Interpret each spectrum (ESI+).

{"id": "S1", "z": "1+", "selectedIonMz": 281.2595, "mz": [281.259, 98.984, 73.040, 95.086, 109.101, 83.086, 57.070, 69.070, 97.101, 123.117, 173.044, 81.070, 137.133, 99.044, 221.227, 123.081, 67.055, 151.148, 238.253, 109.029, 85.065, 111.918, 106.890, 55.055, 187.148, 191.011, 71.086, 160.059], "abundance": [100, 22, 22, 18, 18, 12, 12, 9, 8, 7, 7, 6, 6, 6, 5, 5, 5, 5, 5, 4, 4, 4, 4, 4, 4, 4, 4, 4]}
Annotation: Losses from the precursor: HNCO to 238.253. By mass alone: 151.148 C11H19+, 137.133 C10H17+, 123.117 C9H15+, 123.081 C8H11O+, 109.101 C8H13+, 97.101 C7H13+, 95.086 C7H11+, 85.065 C5H9O+, 83.086 C6H11+, 81.070 C6H9+, 73.040 C2H5N2O+, 71.086 C5H11+, 69.070 C5H9+, 67.055 C5H7+, 57.070 C4H9+, 55.055 C4H7+. No formula scored well. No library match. RT 325 s.

{"id": "S2", "z": "1+", "selectedIonMz": 320.3162, "mz": [285.243, 89.060, 57.070, 71.086, 95.086, 211.206, 109.101, 85.101, 286.246, 81.070, 151.097, 69.070, 97.101, 83.086, 67.055, 123.117, 299.131, 281.121, 229.216, 107.070, 91.892, 279.104, 111.117, 212.210, 131.901, 133.086, 295.031, 73.068], "abundance": [100, 81, 73, 68, 57, 52, 38, 37, 36, 32, 30, 23, 23, 20, 15, 15, 14, 14, 14, 14, 13, 10, 10, 9, 9, 9, 7, 7], "annotation": ["", "", "C4H9+", "C5H11+", "C7H11+", "", "C8H13+", "C6H13+", "", "C6H9+", "", "C5H9+", "C7H13+", "C6H11+", "C5H7+", "C9H15+", "", "", "", "C4H11O3+", "", "", "C8H15+", "", "", "", "", ""]}
Annotation: Ion formula probably C18H42NO3+. The call may need more than this one scan. Estimated probability 0.67. RT 350 s.
Ranked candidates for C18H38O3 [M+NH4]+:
- 2-(2-tetradecoxyethoxy)ethanol, CCCCCCCCCCCCCCOCCOCCO: 0.33
- other: 0.67

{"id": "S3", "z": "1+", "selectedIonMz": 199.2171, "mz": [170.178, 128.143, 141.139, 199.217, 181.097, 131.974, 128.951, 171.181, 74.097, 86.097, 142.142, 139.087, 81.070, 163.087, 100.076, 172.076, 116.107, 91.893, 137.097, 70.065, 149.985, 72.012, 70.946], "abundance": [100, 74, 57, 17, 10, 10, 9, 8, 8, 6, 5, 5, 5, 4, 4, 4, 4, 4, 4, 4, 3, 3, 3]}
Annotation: Candidate ion formulas, none certain: C12H27N2+, score 0.68. Top candidate: [M+H]+ of C12H26N2. Assuming C12H27N2+: assigned ions: 141.139 C8H17N2+, 128.143 C8H18N+, 86.097 C5H12N+, 81.070 C6H9+, 74.097 C4H12N+. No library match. RT 316 s.

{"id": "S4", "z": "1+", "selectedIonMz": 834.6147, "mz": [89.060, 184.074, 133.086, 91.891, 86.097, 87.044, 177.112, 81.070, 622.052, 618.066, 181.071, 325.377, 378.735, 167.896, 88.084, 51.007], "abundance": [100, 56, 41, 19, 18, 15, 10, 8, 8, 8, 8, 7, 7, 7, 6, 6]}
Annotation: By mass alone: 133.086 C6H13O3+, 89.060 C4H9O2+, 87.044 C4H7O2+, 86.097 C5H12N+, 81.070 C6H9+. No formula scored well. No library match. RT 352 s.

{"id": "S5", "z": "1+", "selectedIonMz": 336.3111, "mz": [89.060, 57.070, 133.065, 71.086, 151.097, 85.101, 133.086, 206.116, 80.948, 272.211, 318.279, 246.841, 215.178, 334.268, 248.160, 94.919, 74.097, 159.986, 275.148, 143.184, 107.071, 82.048, 76.005], "abundance": [100, 36, 22, 21, 20, 19, 16, 14, 10, 8, 8, 8, 8, 8, 7, 7, 7, 7, 7, 7, 6, 6, 6], "annotation": ["", "C4H9+", "", "C5H11+", "C6H15O4+", "C6H13+", "", "", "", "", "", "", "", "", "", "", "", "", "", "", "C4H11O3+", "", ""]}
Annotation: [M+NH4]+ of C18H38O4; probably Triethylene Glycol Monododecyl Ether, CCCCCCCCCCCCOCCOCCOCCO or a near isomer. Estimated probability 0.71. RT 311 s.
Ranked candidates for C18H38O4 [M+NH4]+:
- Triethylene Glycol Monododecyl Ether, CCCCCCCCCCCCOCCOCCOCCO: 0.71
- other: 0.29

{"id": "S6", "z": "1+", "selectedIonMz": 281.2478, "mz": [133.065, 95.086, 81.070, 69.070, 109.101, 83.086, 57.070, 67.055, 71.086, 107.086, 135.117, 133.101, 121.101, 219.175, 97.101, 55.055, 119.086, 93.070, 82.945, 95.049, 245.226, 123.117, 134.068, 147.117, 123.080, 85.101, 105.070, 91.054], "abundance": [100, 40, 26, 21, 20, 19, 19, 14, 13, 13, 13, 13, 13, 12, 12, 12, 11, 11, 10, 9, 8, 8, 8, 8, 7, 7, 7, 7], "annotation": ["", "C7H11+", "C6H9+", "C5H9+", "C8H13+", "C6H11+", "C4H9+", "C5H7+", "C5H11+", "C8H11+", "C10H15+", "C10H13+", "C9H13+", "C15H23O+", "C7H13+", "C4H7+", "C9H11+", "C7H9+", "", "C6H7O+", "C18H29+", "C9H15+", "", "C11H15+", "C8H11O+", "C6H13+", "C8H9+", "C7H7+"]}
Annotation: Composition C18H33O2+; not identified further. Estimated probability 1.00. RT 295 s.

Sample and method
Species: Homo sapiens
Mass spectrometer: Q Exactive
Material: human milk
